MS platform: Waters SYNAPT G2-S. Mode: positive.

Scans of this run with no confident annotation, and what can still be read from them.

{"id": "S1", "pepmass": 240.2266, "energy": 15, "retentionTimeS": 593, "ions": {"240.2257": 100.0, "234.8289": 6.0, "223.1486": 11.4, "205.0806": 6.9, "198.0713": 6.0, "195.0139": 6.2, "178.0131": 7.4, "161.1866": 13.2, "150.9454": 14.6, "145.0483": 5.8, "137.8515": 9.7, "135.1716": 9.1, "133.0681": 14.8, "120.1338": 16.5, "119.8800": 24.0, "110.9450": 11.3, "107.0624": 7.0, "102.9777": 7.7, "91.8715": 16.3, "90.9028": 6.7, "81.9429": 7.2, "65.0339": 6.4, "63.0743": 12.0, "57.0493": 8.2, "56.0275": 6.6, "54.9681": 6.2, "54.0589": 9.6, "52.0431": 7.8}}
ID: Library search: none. Formula: undetermined.

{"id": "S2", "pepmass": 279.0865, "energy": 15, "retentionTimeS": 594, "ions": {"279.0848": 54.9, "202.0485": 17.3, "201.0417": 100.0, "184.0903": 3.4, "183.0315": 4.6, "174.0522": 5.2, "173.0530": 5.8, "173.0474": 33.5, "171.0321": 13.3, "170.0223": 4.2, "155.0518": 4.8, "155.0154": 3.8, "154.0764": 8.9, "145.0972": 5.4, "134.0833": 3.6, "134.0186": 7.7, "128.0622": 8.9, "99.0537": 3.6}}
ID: Likely iron adduct ion: FeC14H23S+.

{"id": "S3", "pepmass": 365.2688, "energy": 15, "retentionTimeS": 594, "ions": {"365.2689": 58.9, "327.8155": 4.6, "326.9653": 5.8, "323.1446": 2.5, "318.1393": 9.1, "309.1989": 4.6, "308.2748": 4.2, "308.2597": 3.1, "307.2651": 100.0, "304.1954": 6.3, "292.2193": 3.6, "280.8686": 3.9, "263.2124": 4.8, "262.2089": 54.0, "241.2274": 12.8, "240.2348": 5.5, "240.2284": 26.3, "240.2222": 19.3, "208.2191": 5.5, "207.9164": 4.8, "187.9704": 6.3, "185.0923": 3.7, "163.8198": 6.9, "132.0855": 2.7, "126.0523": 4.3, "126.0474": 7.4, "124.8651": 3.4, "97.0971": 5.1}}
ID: Tentative composition C20H38NaO4+. The call may need more than this one scan.

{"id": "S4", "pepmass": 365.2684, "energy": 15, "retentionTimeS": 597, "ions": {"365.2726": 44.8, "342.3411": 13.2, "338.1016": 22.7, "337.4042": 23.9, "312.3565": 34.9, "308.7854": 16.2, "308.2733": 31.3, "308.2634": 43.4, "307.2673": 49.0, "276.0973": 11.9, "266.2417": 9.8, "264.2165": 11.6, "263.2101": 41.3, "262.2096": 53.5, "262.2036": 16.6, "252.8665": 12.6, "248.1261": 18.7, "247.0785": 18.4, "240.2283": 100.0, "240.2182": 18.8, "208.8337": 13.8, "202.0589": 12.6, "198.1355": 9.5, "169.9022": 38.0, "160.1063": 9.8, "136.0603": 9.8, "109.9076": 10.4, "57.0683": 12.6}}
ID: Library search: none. Formula: undetermined.

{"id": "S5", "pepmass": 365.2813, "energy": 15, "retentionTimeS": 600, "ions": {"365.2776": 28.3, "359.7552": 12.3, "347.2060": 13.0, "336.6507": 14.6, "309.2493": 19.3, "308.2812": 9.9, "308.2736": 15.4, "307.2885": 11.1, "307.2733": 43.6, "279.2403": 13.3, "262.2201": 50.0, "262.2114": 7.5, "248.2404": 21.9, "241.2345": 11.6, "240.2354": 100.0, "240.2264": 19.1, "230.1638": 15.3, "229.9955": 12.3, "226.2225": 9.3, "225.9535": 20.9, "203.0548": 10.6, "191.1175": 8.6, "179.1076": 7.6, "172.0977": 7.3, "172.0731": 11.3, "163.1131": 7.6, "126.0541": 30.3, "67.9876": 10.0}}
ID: Tentative composition C19H38N2NaO3+. A better scan would help confirm this. Some main peaks are unassigned, so the spectrum may be mixed.

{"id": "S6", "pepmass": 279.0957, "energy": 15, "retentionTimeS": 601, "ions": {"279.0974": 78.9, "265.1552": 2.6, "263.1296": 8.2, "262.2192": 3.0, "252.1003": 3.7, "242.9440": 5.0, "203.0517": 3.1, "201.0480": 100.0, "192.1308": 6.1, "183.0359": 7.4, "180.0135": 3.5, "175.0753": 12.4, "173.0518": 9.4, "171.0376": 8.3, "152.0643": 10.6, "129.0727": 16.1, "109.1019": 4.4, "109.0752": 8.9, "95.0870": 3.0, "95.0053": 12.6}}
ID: Ion formula C18H16OP+; adduct and structure open. A better scan would help confirm this.

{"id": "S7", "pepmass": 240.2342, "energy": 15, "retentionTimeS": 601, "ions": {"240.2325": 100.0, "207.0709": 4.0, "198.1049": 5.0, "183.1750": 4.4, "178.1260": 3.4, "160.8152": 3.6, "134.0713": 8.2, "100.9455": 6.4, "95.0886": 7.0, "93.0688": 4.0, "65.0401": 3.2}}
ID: Ion formula C15H30NO+; adduct and structure open. A better scan would help confirm this.

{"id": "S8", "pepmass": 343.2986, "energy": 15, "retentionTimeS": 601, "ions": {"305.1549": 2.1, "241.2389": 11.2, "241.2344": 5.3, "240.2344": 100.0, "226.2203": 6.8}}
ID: Ion formula C19H39N2O3+; adduct and structure open. A better scan would help confirm this.

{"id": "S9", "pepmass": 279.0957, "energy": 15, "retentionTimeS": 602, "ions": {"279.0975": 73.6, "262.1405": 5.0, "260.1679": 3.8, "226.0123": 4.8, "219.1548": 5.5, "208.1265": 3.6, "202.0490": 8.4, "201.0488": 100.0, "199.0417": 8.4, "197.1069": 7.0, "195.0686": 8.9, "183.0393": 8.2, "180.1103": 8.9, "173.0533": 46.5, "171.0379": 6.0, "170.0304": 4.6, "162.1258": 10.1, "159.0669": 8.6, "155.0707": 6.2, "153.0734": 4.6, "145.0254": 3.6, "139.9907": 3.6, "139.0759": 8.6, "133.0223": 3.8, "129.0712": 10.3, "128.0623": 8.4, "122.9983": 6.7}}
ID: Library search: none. Ranked ion formulas (unconfirmed): C13H15N2O5+ 0.26. Precursor loses C6H6 to 201.0488.

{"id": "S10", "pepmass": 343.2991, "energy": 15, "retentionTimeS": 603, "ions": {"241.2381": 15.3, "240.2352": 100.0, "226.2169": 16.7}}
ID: Ion formula C19H39N2O3+; adduct and structure open. A better scan would help confirm this. Some main peaks are unassigned, so the spectrum may be mixed.

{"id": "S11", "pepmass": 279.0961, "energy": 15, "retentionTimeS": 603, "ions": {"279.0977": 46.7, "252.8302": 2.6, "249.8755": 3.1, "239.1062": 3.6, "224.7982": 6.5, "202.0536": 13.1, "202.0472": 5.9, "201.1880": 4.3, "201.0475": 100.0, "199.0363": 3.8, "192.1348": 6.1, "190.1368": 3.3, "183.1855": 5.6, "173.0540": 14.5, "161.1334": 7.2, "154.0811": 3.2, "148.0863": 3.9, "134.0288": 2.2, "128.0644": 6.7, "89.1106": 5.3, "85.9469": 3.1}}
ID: Triphenylphosphine oxide, O=P(c1ccccc1)(c1ccccc1)c1ccccc1; C18H15OP, [M+H]+. No standard was run. Class: Benzene and substituted derivatives. A better scan would help confirm this.
Possible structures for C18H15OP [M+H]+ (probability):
- Triphenylphosphine oxide, O=P(c1ccccc1)(c1ccccc1)c1ccccc1, p=0.93
- not listed, p=0.07

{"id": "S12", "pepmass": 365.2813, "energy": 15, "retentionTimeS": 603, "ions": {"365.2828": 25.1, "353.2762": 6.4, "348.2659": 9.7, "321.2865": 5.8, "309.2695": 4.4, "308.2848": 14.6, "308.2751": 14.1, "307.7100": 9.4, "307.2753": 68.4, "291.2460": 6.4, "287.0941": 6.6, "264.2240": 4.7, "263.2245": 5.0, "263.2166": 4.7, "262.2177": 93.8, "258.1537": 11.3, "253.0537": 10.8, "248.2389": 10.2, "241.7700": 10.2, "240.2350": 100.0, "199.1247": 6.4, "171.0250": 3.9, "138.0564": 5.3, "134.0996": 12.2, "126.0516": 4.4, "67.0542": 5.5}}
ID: Tentative composition C19H38N2NaO3+. A better scan would help confirm this.

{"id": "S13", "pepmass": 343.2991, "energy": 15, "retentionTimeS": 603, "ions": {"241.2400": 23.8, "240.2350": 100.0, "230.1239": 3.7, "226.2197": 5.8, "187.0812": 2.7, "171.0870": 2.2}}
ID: Ion formula C19H39N2O3+; adduct and structure open. A better scan would help confirm this. Some main peaks are unassigned, so the spectrum may be mixed.

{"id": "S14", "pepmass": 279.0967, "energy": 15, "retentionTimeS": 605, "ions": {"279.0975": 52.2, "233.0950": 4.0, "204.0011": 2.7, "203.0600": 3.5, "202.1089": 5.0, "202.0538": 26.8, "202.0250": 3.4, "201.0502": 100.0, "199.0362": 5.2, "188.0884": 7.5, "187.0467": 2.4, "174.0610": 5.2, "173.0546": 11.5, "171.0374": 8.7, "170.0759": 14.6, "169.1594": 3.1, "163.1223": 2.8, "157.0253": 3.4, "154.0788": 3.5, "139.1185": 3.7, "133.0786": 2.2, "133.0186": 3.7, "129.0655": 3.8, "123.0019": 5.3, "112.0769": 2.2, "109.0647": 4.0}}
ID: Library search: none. Formula: undetermined. Precursor loses C6H6 to 201.0502.

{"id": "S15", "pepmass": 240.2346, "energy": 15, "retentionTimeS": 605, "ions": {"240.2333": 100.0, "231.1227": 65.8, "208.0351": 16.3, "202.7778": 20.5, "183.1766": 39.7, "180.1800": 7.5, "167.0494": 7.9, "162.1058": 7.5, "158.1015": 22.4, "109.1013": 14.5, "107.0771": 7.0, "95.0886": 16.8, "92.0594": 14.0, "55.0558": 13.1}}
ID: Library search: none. Formula: undetermined.

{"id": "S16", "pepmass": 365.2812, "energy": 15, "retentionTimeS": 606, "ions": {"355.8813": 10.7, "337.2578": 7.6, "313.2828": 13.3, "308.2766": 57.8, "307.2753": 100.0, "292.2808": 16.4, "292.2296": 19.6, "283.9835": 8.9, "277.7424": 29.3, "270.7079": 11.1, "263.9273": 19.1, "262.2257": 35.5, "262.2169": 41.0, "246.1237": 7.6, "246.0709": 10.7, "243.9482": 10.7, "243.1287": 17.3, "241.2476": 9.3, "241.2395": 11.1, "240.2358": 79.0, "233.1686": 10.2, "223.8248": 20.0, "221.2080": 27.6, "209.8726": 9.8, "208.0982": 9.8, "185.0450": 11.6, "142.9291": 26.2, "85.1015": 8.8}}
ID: Tentatively Lauramidopropyl betaine, CCCCCCCCCCCC(=O)NCCC[N+](C)(C)CC(=O)[O-] or a related isomer (C19H38N2O3, [M+Na]+). A better scan would help confirm this.
Possible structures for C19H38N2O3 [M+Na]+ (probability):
- Lauramidopropyl betaine, CCCCCCCCCCCC(=O)NCCC[N+](C)(C)CC(=O)[O-], p=0.57
- not listed, p=0.43

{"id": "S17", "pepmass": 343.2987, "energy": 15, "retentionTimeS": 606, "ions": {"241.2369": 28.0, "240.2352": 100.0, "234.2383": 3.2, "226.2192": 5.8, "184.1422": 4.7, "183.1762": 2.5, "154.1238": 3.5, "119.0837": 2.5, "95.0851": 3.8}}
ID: Ion formula C19H39N2O3+; adduct and structure open. A better scan would help confirm this. Some main peaks are unassigned, so the spectrum may be mixed.

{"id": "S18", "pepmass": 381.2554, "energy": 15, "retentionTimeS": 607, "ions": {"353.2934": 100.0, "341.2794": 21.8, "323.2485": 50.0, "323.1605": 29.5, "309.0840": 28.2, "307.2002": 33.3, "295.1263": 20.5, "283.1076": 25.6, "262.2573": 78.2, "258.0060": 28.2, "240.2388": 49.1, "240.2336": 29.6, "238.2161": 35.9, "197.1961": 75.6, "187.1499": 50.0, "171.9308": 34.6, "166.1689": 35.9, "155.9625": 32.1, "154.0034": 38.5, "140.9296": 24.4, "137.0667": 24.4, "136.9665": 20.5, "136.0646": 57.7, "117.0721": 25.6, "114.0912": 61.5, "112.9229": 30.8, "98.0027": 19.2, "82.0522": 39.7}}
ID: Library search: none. Formula: undetermined. Precursor loses C2H8NO4P to 240.2388, C2H8NO4P to 240.2336.

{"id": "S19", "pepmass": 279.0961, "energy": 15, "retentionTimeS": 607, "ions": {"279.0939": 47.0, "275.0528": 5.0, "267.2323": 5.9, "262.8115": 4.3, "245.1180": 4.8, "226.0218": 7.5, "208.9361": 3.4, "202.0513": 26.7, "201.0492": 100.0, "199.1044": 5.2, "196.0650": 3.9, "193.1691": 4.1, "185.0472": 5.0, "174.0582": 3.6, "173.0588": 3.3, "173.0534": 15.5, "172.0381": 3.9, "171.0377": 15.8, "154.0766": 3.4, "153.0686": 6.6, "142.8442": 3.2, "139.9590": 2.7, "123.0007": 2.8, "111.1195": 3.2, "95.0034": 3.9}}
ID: Ion formula C18H16OP+; adduct and structure open. A better scan would help confirm this. Some main peaks are unassigned, so the spectrum may be mixed.
